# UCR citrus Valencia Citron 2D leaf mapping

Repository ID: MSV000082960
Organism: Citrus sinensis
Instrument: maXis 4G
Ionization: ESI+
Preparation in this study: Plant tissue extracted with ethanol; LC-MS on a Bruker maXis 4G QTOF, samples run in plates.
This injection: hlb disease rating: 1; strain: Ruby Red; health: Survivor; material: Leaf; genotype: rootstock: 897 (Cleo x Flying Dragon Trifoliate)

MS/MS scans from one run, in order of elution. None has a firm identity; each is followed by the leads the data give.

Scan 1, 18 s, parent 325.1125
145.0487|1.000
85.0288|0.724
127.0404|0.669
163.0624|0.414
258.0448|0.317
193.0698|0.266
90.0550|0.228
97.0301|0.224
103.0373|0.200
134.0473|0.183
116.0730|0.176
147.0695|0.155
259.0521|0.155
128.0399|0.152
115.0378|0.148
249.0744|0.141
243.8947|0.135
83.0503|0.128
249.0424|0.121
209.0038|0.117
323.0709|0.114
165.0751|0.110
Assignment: Precursor loses C5H8O4 to 193.0698, C6H12O6 to 145.0487. By mass alone: 90.0550 C3H8NO2+, 85.0288 C4H5O2+, 83.0503 C5H7O+. Formula: undetermined. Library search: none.

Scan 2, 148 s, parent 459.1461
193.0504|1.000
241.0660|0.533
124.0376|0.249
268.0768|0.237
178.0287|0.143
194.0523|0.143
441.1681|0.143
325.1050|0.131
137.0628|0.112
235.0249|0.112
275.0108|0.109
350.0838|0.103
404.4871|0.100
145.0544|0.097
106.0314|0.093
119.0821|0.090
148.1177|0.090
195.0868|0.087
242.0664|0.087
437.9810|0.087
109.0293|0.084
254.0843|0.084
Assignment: Tentative composition C18H28NaO12+. Another ion of the same compound would help confirm this.
Peaks:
  109.0293 = C6H5O2+
  193.0504 = C10H9O4+
  195.0868 = C7H15O6+
  235.0249 = C11H7O6+

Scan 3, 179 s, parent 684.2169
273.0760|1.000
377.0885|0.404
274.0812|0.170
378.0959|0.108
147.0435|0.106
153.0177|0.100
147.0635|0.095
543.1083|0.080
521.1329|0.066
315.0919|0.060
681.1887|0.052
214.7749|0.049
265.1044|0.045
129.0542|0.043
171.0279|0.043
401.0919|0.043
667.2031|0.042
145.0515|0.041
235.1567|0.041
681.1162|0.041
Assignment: Tentative composition C30H38NO17+.
Possible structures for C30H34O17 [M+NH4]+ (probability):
  6''-O-Malonylnaringin, CC1OC(OC2C(Oc3cc(O)c4c(c3)OC(c3ccc(O)cc3)CC4=O)OC(COC(=O)CC(=O)O)C(O)C2O)C(O)C(O)C1O (0.20)
  other (0.80)
Peaks:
  129.0542 = C6H9O3+
  147.0435 = C9H7O2+
  147.0635 = C6H11O4+
  153.0177 = C7H5O4+
  171.0279 = C7H7O5+
  265.1044 = C14H17O5+
  273.0760 = C15H13O5+
  315.0919 = C10H19O11+
  377.0885 = C18H17O9+
  401.0919 = C13H21O14+

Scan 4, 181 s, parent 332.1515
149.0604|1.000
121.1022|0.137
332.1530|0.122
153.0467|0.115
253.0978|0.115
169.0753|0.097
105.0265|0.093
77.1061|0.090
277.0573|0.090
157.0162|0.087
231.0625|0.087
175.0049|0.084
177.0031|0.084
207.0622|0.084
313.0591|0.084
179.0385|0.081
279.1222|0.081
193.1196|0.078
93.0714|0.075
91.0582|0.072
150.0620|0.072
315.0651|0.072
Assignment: Composition C18H22NO5+; not identified further. This scan alone may not settle the call.
Possible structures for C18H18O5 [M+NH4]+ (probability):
  Diethylene glycol dibenzoate, O=C(OCCOCCOC(=O)c1ccccc1)c1ccccc1 (0.30)
  other (0.70)
Peaks:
  121.1022 = C9H13+
  149.0604 = C9H9O2+
  279.1222 = C15H19O5+ (C3H3N lost)

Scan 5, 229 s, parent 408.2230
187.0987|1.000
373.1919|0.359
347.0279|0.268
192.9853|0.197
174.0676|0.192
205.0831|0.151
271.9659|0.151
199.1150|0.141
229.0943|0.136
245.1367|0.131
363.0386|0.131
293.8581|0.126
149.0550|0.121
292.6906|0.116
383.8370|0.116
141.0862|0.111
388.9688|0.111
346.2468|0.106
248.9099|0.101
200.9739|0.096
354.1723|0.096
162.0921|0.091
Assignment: Composition C18H34NO9+; not identified further. This scan alone may not settle the call.

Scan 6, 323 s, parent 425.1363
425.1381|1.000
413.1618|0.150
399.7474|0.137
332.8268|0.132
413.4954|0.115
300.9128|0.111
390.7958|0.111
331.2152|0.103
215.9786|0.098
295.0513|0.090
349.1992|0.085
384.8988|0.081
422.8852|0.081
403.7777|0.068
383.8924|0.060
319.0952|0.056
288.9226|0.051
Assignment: Composition C22H26KO6+; not identified further. Another ion of the same compound would help confirm this.

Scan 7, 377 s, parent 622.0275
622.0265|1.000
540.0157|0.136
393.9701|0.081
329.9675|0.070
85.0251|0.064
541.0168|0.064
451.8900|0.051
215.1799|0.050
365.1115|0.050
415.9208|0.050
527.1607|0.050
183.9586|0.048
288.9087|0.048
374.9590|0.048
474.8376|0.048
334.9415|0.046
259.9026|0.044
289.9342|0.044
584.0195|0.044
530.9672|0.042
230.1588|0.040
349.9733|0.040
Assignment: Precursor loses C3H9NO2 to 530.9672. Formula: undetermined. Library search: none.

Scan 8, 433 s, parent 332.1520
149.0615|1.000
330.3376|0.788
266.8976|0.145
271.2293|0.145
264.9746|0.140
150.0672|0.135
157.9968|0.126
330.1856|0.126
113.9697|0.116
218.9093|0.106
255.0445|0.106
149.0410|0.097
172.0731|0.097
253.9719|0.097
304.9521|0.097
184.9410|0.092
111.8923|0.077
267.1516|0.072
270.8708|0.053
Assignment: Tentative composition C18H22NO5+. This scan alone may not settle the call. Much of the strong signal is not assigned to this ion.
